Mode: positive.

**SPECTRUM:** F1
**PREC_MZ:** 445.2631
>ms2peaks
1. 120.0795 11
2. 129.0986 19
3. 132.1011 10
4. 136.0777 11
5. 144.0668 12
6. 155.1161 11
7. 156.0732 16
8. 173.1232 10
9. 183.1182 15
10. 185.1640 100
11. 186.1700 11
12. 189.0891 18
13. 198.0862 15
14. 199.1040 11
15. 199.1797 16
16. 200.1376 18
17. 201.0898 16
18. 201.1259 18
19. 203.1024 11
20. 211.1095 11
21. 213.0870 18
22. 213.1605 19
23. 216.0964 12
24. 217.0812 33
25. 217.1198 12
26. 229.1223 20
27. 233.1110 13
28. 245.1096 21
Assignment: Not annotated. tR 2.5 min.

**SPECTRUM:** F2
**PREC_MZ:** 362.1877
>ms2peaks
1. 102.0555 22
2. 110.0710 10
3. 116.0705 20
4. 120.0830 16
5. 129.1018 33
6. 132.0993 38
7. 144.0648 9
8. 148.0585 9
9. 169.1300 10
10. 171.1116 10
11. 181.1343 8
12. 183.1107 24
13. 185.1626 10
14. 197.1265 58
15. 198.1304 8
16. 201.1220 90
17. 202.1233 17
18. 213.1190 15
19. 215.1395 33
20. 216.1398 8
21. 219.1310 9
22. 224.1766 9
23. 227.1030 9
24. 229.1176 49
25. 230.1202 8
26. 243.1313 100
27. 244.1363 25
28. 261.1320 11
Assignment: By mass alone: 116.0705 C5H10NO2+, 110.0710 C5H8N3+, 102.0555 C4H8NO2+. tR 2.6 min.

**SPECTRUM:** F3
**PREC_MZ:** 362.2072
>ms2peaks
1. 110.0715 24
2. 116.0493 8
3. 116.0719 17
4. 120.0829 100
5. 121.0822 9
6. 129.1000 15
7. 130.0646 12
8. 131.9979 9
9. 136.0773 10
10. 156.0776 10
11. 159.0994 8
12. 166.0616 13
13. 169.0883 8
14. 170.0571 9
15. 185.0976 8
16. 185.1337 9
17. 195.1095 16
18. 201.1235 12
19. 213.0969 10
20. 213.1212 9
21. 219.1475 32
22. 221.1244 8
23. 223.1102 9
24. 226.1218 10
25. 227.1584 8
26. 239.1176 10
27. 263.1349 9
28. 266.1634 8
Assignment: Tentative composition C19H28N3O4+. tR 2.8 min.

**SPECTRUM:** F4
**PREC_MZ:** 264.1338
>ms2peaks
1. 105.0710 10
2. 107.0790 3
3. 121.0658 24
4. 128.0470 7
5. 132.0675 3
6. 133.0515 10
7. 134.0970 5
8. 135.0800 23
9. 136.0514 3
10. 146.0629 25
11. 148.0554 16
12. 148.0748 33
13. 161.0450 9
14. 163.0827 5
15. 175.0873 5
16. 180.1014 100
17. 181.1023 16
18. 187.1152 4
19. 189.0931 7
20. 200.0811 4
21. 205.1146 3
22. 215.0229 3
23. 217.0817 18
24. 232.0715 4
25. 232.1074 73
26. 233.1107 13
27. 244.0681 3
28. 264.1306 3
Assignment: Precursor loses CH4O to 232.1074. By mass alone: 134.0970 C9H12N+. tR 3.0 min.

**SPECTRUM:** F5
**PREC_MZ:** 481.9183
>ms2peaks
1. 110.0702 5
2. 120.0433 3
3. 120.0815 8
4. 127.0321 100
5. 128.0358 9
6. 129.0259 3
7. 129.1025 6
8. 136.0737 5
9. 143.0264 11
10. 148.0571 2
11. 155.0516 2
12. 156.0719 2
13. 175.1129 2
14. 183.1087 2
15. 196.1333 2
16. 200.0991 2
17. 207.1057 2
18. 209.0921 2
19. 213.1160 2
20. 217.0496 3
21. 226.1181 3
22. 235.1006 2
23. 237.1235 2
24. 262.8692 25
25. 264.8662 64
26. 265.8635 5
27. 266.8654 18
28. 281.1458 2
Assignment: By mass alone: 129.1025 C6H13N2O+, 120.0815 C8H10N+. tR 2.6 min.

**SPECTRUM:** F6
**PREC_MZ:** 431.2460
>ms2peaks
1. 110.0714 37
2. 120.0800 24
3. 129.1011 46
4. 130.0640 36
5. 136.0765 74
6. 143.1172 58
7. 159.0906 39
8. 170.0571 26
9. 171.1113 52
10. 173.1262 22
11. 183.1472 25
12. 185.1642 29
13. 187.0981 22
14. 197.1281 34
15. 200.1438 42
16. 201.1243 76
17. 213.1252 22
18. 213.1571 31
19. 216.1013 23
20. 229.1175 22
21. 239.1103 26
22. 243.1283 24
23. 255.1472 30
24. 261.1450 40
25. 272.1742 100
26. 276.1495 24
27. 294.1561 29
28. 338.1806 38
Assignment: By mass alone: 110.0714 C5H8N3+. Commonly read as 110.0714 (histidine immonium), though other structures fit. tR 2.7 min.

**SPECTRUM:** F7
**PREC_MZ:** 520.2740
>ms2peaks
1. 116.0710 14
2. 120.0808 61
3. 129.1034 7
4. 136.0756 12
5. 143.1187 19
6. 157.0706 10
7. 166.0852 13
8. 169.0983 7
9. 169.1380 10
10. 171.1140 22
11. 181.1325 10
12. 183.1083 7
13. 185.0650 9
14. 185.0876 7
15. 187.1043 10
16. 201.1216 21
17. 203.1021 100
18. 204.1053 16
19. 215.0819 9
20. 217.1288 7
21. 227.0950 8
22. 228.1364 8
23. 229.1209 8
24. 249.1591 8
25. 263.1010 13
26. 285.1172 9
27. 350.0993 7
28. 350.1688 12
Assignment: By mass alone: 136.0756 C8H10NO+, 120.0808 C8H10N+, 116.0710 C5H10NO2+. Commonly read as 120.0808 (phenylalanine immonium), though other structures fit. tR 2.9 min.

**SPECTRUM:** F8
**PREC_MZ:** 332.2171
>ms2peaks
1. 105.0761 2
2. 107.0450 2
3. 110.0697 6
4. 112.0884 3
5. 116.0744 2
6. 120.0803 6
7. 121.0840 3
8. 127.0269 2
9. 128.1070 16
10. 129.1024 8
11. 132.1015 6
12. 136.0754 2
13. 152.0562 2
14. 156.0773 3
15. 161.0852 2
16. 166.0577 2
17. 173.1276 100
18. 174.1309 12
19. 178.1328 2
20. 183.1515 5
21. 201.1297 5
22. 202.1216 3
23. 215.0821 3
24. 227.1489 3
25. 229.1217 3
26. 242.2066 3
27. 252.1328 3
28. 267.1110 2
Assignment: By mass alone: 129.1024 C6H13N2O+, 128.1070 C7H14NO+, 120.0803 C8H10N+. tR 2.8 min.

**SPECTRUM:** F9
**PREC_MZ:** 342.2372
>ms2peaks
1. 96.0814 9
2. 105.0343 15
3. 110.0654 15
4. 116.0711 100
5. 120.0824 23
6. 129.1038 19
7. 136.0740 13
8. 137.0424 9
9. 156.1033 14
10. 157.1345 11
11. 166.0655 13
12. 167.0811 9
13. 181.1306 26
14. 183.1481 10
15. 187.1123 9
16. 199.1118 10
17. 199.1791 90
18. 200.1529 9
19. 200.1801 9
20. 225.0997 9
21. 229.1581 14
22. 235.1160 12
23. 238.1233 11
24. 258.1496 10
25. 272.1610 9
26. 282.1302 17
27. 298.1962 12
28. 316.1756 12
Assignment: By mass alone: 116.0711 C5H10NO2+, 96.0814 C6H10N+. tR 2.8 min.

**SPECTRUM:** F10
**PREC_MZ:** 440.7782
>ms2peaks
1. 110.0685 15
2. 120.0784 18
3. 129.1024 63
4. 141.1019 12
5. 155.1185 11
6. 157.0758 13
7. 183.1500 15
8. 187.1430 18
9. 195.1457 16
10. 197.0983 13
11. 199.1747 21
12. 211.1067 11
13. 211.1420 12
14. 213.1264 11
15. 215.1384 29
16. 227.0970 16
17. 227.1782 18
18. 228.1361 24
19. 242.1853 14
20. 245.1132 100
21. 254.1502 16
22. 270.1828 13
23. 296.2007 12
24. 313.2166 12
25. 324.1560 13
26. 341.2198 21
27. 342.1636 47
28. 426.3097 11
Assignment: By mass alone: 157.0758 C10H9N2+, 155.1185 C8H15N2O+, 129.1024 C6H13N2O+. tR 3.1 min.

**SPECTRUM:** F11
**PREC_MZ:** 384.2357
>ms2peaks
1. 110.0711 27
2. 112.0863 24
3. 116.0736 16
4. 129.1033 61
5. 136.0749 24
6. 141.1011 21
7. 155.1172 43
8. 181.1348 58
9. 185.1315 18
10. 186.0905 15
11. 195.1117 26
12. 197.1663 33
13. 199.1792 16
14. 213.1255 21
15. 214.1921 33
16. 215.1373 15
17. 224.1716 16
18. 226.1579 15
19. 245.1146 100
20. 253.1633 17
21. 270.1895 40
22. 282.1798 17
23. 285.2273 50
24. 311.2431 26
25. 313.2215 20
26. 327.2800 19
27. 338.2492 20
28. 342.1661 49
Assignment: By mass alone: 110.0711 C5H8N3+. Commonly read as 110.0711 (histidine immonium), though other structures fit. tR 2.7 min.

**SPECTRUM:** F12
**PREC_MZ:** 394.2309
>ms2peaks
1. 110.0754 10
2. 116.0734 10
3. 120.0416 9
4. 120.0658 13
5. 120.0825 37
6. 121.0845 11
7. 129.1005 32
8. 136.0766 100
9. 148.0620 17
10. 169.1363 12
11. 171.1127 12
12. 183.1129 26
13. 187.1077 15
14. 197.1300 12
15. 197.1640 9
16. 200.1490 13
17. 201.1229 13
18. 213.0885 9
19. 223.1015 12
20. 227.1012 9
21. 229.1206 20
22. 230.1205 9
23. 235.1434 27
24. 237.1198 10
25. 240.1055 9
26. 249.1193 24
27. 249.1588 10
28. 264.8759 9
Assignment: By mass alone: 171.1127 C8H15N2O2+, 148.0620 C6H6N5+, 120.0658 C4H10NO3+. tR 2.9 min.

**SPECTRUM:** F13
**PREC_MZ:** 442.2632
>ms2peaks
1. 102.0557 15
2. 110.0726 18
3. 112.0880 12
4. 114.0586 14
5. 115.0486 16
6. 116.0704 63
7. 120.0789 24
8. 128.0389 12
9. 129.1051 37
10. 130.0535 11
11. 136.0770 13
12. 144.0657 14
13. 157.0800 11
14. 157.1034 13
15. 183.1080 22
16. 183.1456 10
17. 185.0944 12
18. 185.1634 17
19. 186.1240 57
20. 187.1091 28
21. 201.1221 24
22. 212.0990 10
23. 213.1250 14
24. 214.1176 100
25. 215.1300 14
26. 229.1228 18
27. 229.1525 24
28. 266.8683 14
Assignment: By mass alone: 144.0657 C6H10NO3+, 116.0704 C5H10NO2+, 102.0557 C4H8NO2+. tR 2.9 min.

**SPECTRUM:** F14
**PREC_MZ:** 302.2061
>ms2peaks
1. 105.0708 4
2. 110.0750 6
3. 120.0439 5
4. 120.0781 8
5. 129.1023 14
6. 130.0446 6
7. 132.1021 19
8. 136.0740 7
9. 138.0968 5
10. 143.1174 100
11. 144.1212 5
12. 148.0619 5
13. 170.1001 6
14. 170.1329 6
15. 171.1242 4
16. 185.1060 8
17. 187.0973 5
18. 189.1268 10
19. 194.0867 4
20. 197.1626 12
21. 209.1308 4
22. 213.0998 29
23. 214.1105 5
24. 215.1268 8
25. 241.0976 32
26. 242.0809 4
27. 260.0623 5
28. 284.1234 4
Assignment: By mass alone: 132.1021 C6H14NO2+, 129.1023 C6H13N2O+. tR 2.9 min.

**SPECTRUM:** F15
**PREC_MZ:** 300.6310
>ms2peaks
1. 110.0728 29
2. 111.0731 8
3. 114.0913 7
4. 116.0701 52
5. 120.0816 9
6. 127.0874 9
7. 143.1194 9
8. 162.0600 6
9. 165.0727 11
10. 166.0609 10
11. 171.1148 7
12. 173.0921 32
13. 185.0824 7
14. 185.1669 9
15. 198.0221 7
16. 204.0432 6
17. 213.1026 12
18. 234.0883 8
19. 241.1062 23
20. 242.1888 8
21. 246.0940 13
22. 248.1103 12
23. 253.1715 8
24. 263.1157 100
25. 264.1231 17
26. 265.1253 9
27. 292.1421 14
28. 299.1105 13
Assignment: No annotation. tR 3.0 min.

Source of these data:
Species named by the depositors: Coral
Acquired on: Q Exactive
Data set: Coral Organelles
Tags: Coral, non-targted metabolomics
